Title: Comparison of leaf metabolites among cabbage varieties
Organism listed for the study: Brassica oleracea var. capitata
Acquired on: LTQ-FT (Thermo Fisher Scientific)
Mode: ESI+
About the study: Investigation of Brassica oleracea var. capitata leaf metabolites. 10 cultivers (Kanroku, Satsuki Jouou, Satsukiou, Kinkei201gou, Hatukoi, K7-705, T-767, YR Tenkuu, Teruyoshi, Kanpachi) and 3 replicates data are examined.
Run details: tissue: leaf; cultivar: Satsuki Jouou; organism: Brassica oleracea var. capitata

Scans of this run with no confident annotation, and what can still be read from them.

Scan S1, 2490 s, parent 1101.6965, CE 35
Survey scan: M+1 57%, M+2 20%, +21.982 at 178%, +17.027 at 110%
> 339.1816 (6)
> 357.0957 (3)
> 391.2022 (2)
> 485.2480 (16)
> 486.2772 (9)
> 504.2690 (4)
> 514.2804 (3)
> 536.2217 (2)
> 598.4102 (3)
> 607.2255 (12)
> 632.3147 (4)
> 647.2544 (31)
> 665.2272 (100) C30H33N8O10+
> 891.4642 (6) C45H63N8O11+
> 892.4183 (5)
> 970.3956 (5)
> 988.5625 (4)
> 1043.3347 (20)
> 1083.5105 (31)
ID: [M+H]+ of C60H92N8O11; a weak lead is Aureobasidin A, CCC(C)C1NC(=O)C2CCCN2C(=O)C(Cc2ccccc2)N(C)C(=O)C(Cc2ccccc2)NC(=O)C(C(C)C)N(C)C(=O)C(C(C)CC)OC(=O)C(C(C)(C)O)N(C)C(=O)C(CC(C)C)NC(=O)C(C(C)C)N(C)C1=O or something close to it. A better scan would help confirm this.
Possible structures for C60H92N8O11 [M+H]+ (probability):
  0.52 Aureobasidin A, CCC(C)C1NC(=O)C2CCCN2C(=O)C(Cc2ccccc2)N(C)C(=O)C(Cc2ccccc2)NC(=O)C(C(C)C)N(C)C(=O)C(C(C)CC)OC(=O)C(C(C)(C)O)N(C)C(=O)C(CC(C)C)NC(=O)C(C(C)C)N(C)C1=O
  0.04 CCC(C)C1OC(=O)C(C(C)(C)O)N(C)C(=O)C(CC(C)C)NC(=O)C(C(C)C)N(C)C(=O)C(CC(C)C)NC(=O)C2CCCN2C(=O)C(Cc2ccccc2)N(C)C(=O)C(Cc2ccccc2)NC(=O)C(C(C)C)N(C)C1=O
  0.44 not listed

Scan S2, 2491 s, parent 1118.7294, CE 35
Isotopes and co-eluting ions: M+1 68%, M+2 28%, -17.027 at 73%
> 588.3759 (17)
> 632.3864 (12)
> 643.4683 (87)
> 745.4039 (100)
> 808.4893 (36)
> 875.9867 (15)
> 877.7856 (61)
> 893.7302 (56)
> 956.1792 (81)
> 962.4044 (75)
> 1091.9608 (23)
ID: Ion formula probably C60H96N9O11+. Another ion of the same compound would help confirm this.

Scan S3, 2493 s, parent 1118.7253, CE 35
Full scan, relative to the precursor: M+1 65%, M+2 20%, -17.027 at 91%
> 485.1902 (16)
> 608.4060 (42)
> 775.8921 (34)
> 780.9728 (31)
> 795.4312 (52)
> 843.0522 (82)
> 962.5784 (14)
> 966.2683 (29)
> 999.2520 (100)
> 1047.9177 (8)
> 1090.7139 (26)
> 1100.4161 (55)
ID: Ion formula probably C60H96N9O11+. Another ion of the same compound would help confirm this. Much of the strong signal is not assigned to this ion.

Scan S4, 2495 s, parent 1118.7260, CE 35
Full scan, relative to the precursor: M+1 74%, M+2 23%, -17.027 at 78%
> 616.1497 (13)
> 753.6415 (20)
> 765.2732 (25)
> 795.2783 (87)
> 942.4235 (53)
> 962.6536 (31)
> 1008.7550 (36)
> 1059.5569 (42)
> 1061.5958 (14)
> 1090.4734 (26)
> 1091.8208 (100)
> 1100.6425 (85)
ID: Ion formula probably C60H96N9O11+. Another ion of the same compound would help confirm this. Much of the strong signal is not assigned to this ion.

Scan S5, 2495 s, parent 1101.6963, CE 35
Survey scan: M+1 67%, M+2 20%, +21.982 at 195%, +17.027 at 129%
> 339.3057 (6) C25H39+
> 372.1038 (2)
> 391.2791 (4)
> 485.2782 (17)
> 486.3438 (6)
> 504.2790 (5)
> 514.2390 (3)
> 598.3391 (2)
> 607.3306 (10)
> 632.2064 (3)
> 647.3835 (25)
> 665.3093 (100)
> 745.3619 (3)
> 891.4647 (6) C45H63N8O11+
> 892.4529 (5)
> 970.5265 (7)
> 988.4596 (4)
> 1042.6909 (3)
> 1043.4144 (16)
> 1073.4354 (3)
> 1083.6201 (30)
ID: [M+H]+ of C60H92N8O11; a weak lead is Aureobasidin A, CCC(C)C1NC(=O)C2CCCN2C(=O)C(Cc2ccccc2)N(C)C(=O)C(Cc2ccccc2)NC(=O)C(C(C)C)N(C)C(=O)C(C(C)CC)OC(=O)C(C(C)(C)O)N(C)C(=O)C(CC(C)C)NC(=O)C(C(C)C)N(C)C1=O or something close to it.
Possible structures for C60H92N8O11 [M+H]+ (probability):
  0.62 Aureobasidin A, CCC(C)C1NC(=O)C2CCCN2C(=O)C(Cc2ccccc2)N(C)C(=O)C(Cc2ccccc2)NC(=O)C(C(C)C)N(C)C(=O)C(C(C)CC)OC(=O)C(C(C)(C)O)N(C)C(=O)C(CC(C)C)NC(=O)C(C(C)C)N(C)C1=O
  0.38 not listed

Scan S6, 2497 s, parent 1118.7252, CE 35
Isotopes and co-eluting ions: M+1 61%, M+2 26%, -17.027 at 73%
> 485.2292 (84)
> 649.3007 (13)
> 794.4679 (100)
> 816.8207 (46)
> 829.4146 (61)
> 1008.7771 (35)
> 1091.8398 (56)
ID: Ion formula probably C60H96N9O11+. Another ion of the same compound would help confirm this.

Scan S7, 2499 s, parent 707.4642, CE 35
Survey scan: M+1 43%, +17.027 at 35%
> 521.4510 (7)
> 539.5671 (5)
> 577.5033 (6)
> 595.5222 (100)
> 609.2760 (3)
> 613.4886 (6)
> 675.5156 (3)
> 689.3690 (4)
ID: Ion formula probably C38H69NaO8P+. Another ion of the same compound would help confirm this. Much of the strong signal is not assigned to this ion.

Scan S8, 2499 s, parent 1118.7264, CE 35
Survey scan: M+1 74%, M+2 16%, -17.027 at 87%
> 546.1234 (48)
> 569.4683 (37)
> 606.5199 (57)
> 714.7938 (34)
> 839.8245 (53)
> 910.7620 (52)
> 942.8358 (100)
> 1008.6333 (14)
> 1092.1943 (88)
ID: Ion formula probably C60H96N9O11+. Another ion of the same compound would help confirm this. Much of the strong signal is not assigned to this ion.

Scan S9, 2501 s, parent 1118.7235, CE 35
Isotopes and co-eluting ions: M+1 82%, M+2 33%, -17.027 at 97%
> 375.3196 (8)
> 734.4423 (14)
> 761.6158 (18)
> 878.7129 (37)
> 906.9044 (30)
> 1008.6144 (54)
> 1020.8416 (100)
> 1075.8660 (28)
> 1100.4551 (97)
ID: Ion formula probably C60H96N9O11+. Another ion of the same compound would help confirm this. Much of the strong signal is not assigned to this ion.

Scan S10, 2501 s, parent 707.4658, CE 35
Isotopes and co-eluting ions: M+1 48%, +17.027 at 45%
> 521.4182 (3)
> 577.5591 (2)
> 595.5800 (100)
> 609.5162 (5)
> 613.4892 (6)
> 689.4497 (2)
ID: Ion formula probably C38H69NaO8P+. Another ion of the same compound would help confirm this. Much of the strong signal is not assigned to this ion.

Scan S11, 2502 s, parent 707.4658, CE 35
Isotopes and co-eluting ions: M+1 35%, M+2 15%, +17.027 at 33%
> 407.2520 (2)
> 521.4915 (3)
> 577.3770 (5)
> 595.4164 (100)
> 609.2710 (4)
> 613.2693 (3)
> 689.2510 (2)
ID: Ion formula probably C38H69NaO8P+. Another ion of the same compound would help confirm this.

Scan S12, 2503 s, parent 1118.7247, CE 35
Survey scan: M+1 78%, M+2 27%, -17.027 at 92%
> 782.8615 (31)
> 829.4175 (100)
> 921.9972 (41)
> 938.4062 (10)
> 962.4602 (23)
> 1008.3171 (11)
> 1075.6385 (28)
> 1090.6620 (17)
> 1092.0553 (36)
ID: Ion formula probably C60H96N9O11+. Another ion of the same compound would help confirm this. Much of the strong signal is not assigned to this ion.

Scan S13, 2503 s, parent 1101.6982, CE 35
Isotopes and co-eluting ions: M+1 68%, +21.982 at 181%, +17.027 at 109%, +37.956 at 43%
> 339.1862 (5)
> 372.3915 (2)
> 485.2589 (15)
> 486.2444 (5)
> 504.2998 (5)
> 514.2462 (3)
> 598.2632 (3)
> 607.3074 (9)
> 632.3229 (3)
> 647.2396 (24)
> 665.2356 (100) C30H33N8O10+
> 745.1975 (2)
> 859.3165 (2)
> 873.6249 (2)
> 891.2979 (5)
> 892.3066 (5)
> 970.5233 (6)
> 988.4558 (4)
> 1043.3687 (17)
> 1083.5677 (28)
ID: [M+H]+ of C60H92N8O11; a weak lead is Aureobasidin A, CCC(C)C1NC(=O)C2CCCN2C(=O)C(Cc2ccccc2)N(C)C(=O)C(Cc2ccccc2)NC(=O)C(C(C)C)N(C)C(=O)C(C(C)CC)OC(=O)C(C(C)(C)O)N(C)C(=O)C(CC(C)C)NC(=O)C(C(C)C)N(C)C1=O or something close to it. A better scan would help confirm this.
Possible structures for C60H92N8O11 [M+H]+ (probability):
  0.52 Aureobasidin A, CCC(C)C1NC(=O)C2CCCN2C(=O)C(Cc2ccccc2)N(C)C(=O)C(Cc2ccccc2)NC(=O)C(C(C)C)N(C)C(=O)C(C(C)CC)OC(=O)C(C(C)(C)O)N(C)C(=O)C(CC(C)C)NC(=O)C(C(C)C)N(C)C1=O
  0.04 CCC(C)C1OC(=O)C(C(C)(C)O)N(C)C(=O)C(CC(C)C)NC(=O)C(C(C)C)N(C)C(=O)C(CC(C)C)NC(=O)C2CCCN2C(=O)C(Cc2ccccc2)N(C)C(=O)C(Cc2ccccc2)NC(=O)C(C(C)C)N(C)C1=O
  0.44 not listed

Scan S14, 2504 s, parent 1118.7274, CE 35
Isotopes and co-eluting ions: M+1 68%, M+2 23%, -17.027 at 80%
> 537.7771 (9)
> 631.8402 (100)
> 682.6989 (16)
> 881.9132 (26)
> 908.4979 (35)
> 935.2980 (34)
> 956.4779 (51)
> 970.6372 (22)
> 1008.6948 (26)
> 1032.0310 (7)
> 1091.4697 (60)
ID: Ion formula probably C60H96N9O11+. Another ion of the same compound would help confirm this. Much of the strong signal is not assigned to this ion.

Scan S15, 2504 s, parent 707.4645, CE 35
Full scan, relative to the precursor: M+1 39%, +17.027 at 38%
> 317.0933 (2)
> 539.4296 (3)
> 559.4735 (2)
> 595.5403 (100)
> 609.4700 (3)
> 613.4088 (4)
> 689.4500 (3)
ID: Ion formula probably C38H69NaO8P+. Another ion of the same compound would help confirm this. Much of the strong signal is not assigned to this ion.
